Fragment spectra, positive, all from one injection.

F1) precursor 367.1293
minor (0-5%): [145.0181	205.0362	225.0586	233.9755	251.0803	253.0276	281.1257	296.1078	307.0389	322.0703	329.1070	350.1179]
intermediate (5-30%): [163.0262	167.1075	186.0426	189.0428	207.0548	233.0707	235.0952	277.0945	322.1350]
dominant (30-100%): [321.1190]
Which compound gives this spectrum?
Best ion formula, uncertain: C20H19N2O5+. A better scan would help confirm this. RT 2.0 min.

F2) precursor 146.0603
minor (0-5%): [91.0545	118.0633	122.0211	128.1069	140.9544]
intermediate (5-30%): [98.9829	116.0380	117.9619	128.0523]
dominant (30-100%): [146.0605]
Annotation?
Composition C9H8NO+; not identified further. RT 0.8 min.

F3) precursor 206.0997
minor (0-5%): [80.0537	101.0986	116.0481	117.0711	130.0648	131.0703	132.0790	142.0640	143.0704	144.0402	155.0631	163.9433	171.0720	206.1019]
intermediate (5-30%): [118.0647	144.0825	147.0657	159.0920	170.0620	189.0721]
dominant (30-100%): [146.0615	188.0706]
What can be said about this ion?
By mass alone: 118.0647 C8H8N+. RT 1.3 min.

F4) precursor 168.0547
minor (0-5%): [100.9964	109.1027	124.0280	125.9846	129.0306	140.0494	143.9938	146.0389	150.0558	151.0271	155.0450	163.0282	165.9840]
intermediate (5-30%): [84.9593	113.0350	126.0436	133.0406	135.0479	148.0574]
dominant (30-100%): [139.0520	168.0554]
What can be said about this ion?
Neutral losses: C2H2O to 126.0436. By mass alone: 155.0450 C6H7N2O3+, 113.0350 C4H5N2O2+. RT 2.0 min.

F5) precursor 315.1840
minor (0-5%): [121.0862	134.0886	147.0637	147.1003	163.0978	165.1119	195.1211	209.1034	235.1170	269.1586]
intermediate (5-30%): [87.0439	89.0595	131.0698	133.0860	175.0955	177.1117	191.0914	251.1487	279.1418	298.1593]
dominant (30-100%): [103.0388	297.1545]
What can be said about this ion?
Reads as magnesium adduct ion (MgC15H31O3S+). RT 2.0 min.

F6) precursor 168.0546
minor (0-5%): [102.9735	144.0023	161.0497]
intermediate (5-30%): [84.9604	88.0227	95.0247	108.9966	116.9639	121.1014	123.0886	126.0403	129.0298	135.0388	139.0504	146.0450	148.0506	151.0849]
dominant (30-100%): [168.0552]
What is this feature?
By mass alone: 139.0504 C6H7N2O2+. RT 2.0 min.

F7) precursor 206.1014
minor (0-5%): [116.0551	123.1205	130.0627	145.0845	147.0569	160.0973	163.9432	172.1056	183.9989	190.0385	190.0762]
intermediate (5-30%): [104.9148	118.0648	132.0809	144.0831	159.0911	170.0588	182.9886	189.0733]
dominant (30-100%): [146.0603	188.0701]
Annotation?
By mass alone: 132.0809 C9H10N+, 118.0648 C8H8N+. RT 1.2 min.

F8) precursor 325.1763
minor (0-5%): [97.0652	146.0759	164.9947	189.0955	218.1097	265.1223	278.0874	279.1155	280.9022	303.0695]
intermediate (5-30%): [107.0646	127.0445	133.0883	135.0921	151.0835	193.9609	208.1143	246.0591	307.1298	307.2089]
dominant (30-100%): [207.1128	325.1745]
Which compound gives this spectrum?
Best ion formula, uncertain: C16H25N2O5+. A better scan would help confirm this. RT 2.1 min.

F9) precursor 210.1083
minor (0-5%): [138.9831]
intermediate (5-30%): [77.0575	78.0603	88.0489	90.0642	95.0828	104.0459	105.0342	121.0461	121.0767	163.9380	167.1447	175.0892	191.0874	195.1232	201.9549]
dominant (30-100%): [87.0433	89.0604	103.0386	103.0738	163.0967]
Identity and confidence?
By mass alone: 163.0967 C7H15O4+, 103.0386 C4H7O3+. RT 0.8 min.

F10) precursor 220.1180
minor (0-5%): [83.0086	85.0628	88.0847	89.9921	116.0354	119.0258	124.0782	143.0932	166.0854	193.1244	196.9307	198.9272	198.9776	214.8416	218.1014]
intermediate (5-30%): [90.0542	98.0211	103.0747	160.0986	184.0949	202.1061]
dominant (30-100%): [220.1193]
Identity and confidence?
Composition C9H18NO5+; not identified further. A better scan would help confirm this. RT 0.7 min.

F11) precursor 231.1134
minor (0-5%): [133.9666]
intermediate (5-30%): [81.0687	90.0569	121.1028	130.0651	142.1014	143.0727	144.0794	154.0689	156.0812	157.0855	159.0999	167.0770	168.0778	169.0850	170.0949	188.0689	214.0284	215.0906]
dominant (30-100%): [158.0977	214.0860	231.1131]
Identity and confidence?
Composition C13H15N2O2+; not identified further. A better scan would help confirm this. RT 2.1 min.

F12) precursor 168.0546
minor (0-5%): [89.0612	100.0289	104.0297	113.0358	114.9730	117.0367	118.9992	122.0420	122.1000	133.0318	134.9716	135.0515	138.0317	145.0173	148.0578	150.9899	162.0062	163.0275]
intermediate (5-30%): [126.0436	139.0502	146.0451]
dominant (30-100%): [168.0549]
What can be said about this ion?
Neutral losses: C2H2O to 126.0436. By mass alone: 139.0502 C6H7N2O2+. RT 2.0 min.

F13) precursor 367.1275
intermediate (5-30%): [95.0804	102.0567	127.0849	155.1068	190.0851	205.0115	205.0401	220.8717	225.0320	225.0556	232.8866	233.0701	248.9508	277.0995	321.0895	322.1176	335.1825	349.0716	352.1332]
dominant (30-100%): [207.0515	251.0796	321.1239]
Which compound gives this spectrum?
C20H19N2O5+; most likely C20H18N2O5 as [M+H]+. No structure assigned. A better scan would help confirm this. RT 2.0 min.
Assigned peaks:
  233.0701 C15H9N2O+
  251.0796 C12H13NO5+•
  321.1239 C19H17N2O3+

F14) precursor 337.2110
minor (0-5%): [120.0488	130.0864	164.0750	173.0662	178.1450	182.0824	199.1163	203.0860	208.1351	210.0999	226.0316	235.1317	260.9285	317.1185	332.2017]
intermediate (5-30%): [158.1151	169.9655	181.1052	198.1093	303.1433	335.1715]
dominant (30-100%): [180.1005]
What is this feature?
Best ion formula, uncertain: C16H30N2NaO4+. A better scan would help confirm this. RT 2.1 min.

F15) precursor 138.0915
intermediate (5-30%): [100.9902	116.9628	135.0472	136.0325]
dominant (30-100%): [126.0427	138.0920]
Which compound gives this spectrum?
Composition C8H12NO+; not identified further. RT 0.7 min.

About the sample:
Organism or sample type: Homo sapiens
Instrument: maXis
Study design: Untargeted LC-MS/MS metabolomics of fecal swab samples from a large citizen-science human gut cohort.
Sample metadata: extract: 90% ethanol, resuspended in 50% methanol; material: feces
Data set: AmericanGut3K dataset
Accession: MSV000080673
